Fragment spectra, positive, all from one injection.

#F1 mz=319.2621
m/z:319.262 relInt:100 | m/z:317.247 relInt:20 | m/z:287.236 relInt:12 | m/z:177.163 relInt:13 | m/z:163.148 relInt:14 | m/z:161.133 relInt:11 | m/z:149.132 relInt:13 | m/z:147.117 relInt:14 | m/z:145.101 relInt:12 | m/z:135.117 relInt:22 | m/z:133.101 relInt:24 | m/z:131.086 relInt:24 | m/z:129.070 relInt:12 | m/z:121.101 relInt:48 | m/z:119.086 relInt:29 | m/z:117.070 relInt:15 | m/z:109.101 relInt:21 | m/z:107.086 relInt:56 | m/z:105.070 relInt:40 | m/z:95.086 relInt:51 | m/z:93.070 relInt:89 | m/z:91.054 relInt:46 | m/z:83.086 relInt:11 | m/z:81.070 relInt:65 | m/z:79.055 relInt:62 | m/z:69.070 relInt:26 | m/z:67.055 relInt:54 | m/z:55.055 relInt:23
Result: A weak lead: FA 20:3;O methyl ester, C21H36O3, [M+H-H2O]+. Elutes at 194 s.
Peak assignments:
- m/z 55.055 C4H7+
- m/z 67.055 C5H7+
- m/z 69.070 C5H9+
- m/z 79.055 C6H7+
- m/z 81.070 C6H9+
- m/z 83.086 C6H11+
- m/z 91.054 C7H7+
- m/z 93.070 C7H9+
- m/z 95.086 C7H11+
- m/z 105.070 C8H9+
- m/z 107.086 C8H11+
- m/z 109.101 C8H13+
- m/z 117.070 C9H9+
- m/z 119.086 C9H11+
- m/z 121.101 C9H13+
- m/z 129.070 C10H9+
- m/z 131.086 C10H11+
- m/z 133.101 C10H13+
- m/z 135.117 C10H15+
- m/z 145.101 C11H13+
- m/z 147.117 C11H15+
- m/z 149.132 C11H17+
- m/z 161.133 C12H17+
- m/z 163.148 C12H19+
- m/z 177.163 C13H21+
- m/z 319.262 C21H35O2+ precursor

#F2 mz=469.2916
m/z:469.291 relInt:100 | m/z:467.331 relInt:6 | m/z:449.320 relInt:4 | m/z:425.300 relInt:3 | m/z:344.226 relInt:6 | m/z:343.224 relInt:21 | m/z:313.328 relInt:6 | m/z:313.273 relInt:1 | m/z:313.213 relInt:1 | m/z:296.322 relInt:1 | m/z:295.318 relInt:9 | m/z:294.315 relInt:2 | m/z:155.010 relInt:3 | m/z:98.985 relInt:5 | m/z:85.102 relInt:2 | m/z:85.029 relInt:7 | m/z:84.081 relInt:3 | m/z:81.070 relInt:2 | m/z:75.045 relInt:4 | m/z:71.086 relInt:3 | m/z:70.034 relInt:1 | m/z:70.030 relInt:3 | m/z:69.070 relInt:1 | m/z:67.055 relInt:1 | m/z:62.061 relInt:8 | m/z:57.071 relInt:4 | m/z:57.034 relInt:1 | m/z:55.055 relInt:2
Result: Small ions: 85.102 C6H13+, 85.029 C4H5O2+, 84.081 C5H10N+, 81.070 C6H9+, 75.045 C3H7O2+, 71.086 C5H11+, 62.061 C2H8NO+, 57.071 C4H9+, 55.055 C4H7+. No formula scored well. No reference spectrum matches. Elutes at 194 s.

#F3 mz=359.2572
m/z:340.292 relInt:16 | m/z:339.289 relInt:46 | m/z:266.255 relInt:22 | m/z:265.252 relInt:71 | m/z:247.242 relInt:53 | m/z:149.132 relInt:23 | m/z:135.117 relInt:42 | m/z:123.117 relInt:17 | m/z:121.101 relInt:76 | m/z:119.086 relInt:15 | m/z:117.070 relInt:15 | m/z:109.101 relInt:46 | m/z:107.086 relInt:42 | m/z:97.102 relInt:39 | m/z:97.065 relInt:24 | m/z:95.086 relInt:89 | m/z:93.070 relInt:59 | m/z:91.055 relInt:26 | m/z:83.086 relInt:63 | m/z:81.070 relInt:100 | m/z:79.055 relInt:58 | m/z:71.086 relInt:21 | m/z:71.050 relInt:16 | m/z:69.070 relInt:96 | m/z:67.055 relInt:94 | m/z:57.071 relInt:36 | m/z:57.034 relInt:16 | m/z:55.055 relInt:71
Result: Formula candidates: C23H35O3+ (95% of fragment height). Under C23H35O3+: fragment formulas: 247.242 C18H31+, 149.132 C11H17+, 135.117 C10H15+, 123.117 C9H15+, 121.101 C9H13+, 119.086 C9H11+, 117.070 C9H9+, 109.101 C8H13+, 107.086 C8H11+, 97.102 C7H13+, 97.065 C6H9O+, 95.086 C7H11+, 93.070 C7H9+, 91.055 C7H7+, 83.086 C6H11+, 81.070 C6H9+, 79.055 C6H7+, 71.086 C5H11+, 71.050 C4H7O+, 69.070 C5H9+, 67.055 C5H7+, 57.071 C4H9+, 57.034 C3H5O+, 55.055 C4H7+. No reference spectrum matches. Elutes at 195 s.

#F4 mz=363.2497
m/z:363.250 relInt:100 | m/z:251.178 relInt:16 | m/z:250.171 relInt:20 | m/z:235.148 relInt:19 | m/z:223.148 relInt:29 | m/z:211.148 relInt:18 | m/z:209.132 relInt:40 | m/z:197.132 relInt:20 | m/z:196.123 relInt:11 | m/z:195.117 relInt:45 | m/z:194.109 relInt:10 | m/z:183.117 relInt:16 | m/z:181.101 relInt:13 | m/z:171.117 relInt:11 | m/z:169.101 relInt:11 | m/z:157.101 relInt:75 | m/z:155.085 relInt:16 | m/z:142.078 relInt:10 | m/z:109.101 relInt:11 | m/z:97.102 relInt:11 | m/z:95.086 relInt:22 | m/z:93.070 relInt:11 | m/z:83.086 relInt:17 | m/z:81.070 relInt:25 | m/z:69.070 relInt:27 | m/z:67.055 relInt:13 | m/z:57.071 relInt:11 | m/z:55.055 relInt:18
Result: Best ion formula, uncertain: C20H36NaO4+. Another ion of the same compound would help confirm this. Elutes at 196 s.
Peak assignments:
- m/z 55.055 C4H7+
- m/z 57.071 C4H9+
- m/z 67.055 C5H7+
- m/z 69.070 C5H9+
- m/z 81.070 C6H9+
- m/z 83.086 C6H11+
- m/z 93.070 C7H9+
- m/z 95.086 C7H11+
- m/z 97.102 C7H13+
- m/z 109.101 C8H13+
- m/z 142.078 C11H10+•
- m/z 155.085 C12H11+
- m/z 157.101 C12H13+
- m/z 169.101 C13H13+
- m/z 171.117 C13H15+
- m/z 183.117 C14H15+
- m/z 197.132 C15H17+
- m/z 363.250 C20H36NaO4+ precursor

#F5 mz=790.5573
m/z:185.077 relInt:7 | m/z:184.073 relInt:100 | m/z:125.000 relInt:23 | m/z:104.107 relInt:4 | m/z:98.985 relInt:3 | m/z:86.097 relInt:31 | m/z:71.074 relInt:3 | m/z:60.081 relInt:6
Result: A weak lead: PC 34:2;O2, C42H80NO10P, [M+H]+. Elutes at 197 s.
Peak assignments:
- m/z 60.081 C3H10N+
- m/z 86.097 C5H12N+
- m/z 125.000 C2H6O4P+
- m/z 184.073 C5H15NO4P+

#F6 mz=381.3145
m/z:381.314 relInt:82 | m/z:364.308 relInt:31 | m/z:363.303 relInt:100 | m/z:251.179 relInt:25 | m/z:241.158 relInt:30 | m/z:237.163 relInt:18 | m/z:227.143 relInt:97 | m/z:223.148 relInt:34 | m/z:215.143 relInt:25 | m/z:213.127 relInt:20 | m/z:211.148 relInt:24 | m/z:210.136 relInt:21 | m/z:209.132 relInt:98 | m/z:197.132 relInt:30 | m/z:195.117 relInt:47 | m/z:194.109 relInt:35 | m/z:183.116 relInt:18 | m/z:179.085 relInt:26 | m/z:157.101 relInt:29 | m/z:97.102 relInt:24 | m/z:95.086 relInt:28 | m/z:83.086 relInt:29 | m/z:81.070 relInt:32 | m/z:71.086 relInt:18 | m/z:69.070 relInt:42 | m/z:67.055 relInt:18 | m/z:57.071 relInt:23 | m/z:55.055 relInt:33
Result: Ion formula C27H41O+; adduct and structure open. Elutes at 199 s.
Peak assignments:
- m/z 55.055 C4H7+
- m/z 57.071 C4H9+
- m/z 67.055 C5H7+
- m/z 69.070 C5H9+
- m/z 71.086 C5H11+
- m/z 81.070 C6H9+
- m/z 83.086 C6H11+
- m/z 95.086 C7H11+
- m/z 97.102 C7H13+
- m/z 157.101 C12H13+
- m/z 179.085 C14H11+
- m/z 183.116 C14H15+
- m/z 194.109 C15H14+•
- m/z 195.117 C15H15+
- m/z 197.132 C15H17+
- m/z 209.132 C16H17+
- m/z 211.148 C16H19+
- m/z 213.127 C15H17O+
- m/z 215.143 C15H19O+
- m/z 223.148 C17H19+
- m/z 227.143 C16H19O+
- m/z 237.163 C18H21+
- m/z 241.158 C17H21O+
- m/z 251.179 C19H23+
- m/z 381.314 C27H41O+ precursor

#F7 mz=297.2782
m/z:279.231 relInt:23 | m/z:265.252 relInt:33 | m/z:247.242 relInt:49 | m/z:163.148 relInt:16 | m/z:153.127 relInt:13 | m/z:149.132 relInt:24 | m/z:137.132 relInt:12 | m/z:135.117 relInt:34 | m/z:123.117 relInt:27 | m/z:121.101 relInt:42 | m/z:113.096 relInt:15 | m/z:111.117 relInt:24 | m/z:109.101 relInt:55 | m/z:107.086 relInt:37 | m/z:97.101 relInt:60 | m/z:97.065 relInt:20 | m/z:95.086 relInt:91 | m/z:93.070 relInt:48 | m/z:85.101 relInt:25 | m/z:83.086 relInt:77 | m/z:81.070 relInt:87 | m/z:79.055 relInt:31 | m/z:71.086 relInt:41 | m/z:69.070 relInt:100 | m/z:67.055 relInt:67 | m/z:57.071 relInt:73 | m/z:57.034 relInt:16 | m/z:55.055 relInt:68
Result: A weak lead: FA 18:1 methyl ester, C19H36O2, [M+H]+. Elutes at 199 s.
Peak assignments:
- m/z 55.055 C4H7+
- m/z 57.034 C3H5O+
- m/z 57.071 C4H9+
- m/z 67.055 C5H7+
- m/z 69.070 C5H9+
- m/z 71.086 C5H11+
- m/z 79.055 C6H7+
- m/z 81.070 C6H9+
- m/z 83.086 C6H11+
- m/z 85.101 C6H13+
- m/z 93.070 C7H9+
- m/z 95.086 C7H11+
- m/z 97.065 C6H9O+
- m/z 97.101 C7H13+
- m/z 107.086 C8H11+
- m/z 109.101 C8H13+
- m/z 111.117 C8H15+
- m/z 113.096 C7H13O+
- m/z 121.101 C9H13+
- m/z 123.117 C9H15+
- m/z 135.117 C10H15+
- m/z 137.132 C10H17+
- m/z 149.132 C11H17+
- m/z 153.127 C10H17O+
- m/z 163.148 C12H19+
- m/z 247.242 C18H31+ loss of CH6O2

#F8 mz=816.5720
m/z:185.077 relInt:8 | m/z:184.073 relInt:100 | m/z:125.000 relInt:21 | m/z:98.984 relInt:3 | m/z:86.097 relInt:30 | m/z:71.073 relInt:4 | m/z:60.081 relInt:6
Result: Best ion formula, uncertain: C44H83NO10P+. Likely class: Glycerophospholipids. Elutes at 199 s.
Peak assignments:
- m/z 60.081 C3H10N+
- m/z 86.097 C5H12N+
- m/z 125.000 C2H6O4P+
- m/z 184.073 C5H15NO4P+

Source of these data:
Species: Mus musculus
Acquired on: Q Exactive Plus
This injection: time: 17 days after infection; strain: C3H/HeJ; material: oesophagus; treatment: infected, benznidazole; method: C8 column, positive mode, Q Exactive Plus; health: acute Chagas disease
Project: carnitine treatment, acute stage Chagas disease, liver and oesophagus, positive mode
